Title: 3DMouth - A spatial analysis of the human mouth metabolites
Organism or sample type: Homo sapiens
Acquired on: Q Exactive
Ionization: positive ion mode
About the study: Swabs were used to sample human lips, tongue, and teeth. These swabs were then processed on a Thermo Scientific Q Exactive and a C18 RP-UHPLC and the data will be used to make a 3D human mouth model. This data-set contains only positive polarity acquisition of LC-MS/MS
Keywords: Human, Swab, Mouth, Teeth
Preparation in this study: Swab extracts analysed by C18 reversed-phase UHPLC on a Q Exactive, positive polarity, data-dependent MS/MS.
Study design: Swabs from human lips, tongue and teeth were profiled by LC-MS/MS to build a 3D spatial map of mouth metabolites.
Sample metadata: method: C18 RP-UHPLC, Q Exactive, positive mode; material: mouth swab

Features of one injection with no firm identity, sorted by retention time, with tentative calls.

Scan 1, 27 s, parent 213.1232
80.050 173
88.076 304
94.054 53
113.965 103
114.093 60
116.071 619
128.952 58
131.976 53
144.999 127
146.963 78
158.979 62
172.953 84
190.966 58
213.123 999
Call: Likely formula C10H16N2O3 ([M+H]+, ion C10H17N2O3+). Class: Carboxylic acids and derivatives. (p = 0.81).
Peaks: 213.123 precursor; 116.071 C5H10NO2+ (loss of C5H7NO); 114.093 C6H12NO+ (loss of C4H5NO2); 88.076 C4H10NO+; 80.050 C5H6N+

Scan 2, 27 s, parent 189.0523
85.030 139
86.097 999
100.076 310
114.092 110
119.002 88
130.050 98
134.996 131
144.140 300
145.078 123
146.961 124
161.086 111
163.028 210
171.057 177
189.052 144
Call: Small ions: 130.050 C5H8NO3+, 85.030 C4H5O2+. No formula scored well. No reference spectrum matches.

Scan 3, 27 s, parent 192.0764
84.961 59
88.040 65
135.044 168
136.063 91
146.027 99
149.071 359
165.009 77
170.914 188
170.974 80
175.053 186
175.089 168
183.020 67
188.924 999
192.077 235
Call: Best ion formula, uncertain: C9H10N3O2+. Some main peaks are unassigned, so the spectrum may be mixed.

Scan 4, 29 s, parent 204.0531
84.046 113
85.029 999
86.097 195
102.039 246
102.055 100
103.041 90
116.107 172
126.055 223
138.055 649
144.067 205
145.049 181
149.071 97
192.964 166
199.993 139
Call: Best ion formula, uncertain: C8H11KN3O+. Another ion of the same compound would help confirm this.

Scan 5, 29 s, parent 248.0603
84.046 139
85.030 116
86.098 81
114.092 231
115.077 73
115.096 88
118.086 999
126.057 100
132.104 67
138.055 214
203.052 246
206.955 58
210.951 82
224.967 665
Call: Small ions: 126.057 C6H8NO2+, 118.086 C5H12NO2+, 115.077 C6H11O2+, 86.098 C5H12N+, 85.030 C4H5O2+, 84.046 C4H6NO+. No formula scored well. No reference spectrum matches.

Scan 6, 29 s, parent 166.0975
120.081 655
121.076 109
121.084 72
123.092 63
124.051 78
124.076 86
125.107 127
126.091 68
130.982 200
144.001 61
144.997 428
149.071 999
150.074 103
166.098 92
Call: Likely formula C8H11N3O ([M+H]+, ion C8H12N3O+).

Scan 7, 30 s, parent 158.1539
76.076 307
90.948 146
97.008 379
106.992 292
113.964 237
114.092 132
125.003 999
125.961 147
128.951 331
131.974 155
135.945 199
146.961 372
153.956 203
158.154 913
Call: Best ion formula, uncertain: C9H20NO+. A better scan would help confirm this. Some main peaks are unassigned, so the spectrum may be mixed.

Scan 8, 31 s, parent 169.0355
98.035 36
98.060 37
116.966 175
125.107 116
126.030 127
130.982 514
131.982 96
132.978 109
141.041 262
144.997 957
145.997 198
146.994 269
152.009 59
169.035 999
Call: Composition C5H5N4O3+; not identified further. Some main peaks are unassigned, so the spectrum may be mixed.

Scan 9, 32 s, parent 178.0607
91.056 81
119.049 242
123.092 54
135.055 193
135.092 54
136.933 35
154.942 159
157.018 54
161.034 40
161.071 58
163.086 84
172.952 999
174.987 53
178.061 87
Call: Composition C8H8N3O2+; not identified further. Some main peaks are unassigned, so the spectrum may be mixed.

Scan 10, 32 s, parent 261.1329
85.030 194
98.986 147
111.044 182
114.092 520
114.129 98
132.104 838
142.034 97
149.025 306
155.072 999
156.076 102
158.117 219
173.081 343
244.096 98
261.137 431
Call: Small ions: 132.104 C6H14NO2+, 114.129 C7H16N+, 85.030 C4H5O2+. No formula scored well. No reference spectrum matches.

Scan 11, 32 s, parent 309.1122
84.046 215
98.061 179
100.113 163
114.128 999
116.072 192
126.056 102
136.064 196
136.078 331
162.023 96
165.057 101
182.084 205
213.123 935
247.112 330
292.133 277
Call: Best ion formula, uncertain: C15H18KN4O+. Another ion of the same compound would help confirm this.

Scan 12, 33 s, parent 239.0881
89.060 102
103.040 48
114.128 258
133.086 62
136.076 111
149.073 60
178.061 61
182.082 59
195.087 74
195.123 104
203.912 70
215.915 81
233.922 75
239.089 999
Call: Composition C10H16NaO5+; not identified further. Another ion of the same compound would help confirm this.

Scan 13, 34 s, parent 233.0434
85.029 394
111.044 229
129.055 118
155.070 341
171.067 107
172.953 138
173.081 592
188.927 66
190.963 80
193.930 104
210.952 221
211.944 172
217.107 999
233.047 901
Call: Best ion formula, uncertain: C12H9O5+. The call may need more than this one scan.

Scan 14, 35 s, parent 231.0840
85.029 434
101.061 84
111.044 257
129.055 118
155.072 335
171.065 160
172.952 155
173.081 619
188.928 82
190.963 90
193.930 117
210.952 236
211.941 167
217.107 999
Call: Best ion formula, uncertain: C9H12N4NaO2+. A better scan would help confirm this. Some main peaks are unassigned, so the spectrum may be mixed.

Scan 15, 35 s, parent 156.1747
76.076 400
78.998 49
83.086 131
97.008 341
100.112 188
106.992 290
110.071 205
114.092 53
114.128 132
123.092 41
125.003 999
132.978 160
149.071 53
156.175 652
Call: Composition C10H22N+; not identified further. Some main peaks are unassigned, so the spectrum may be mixed.
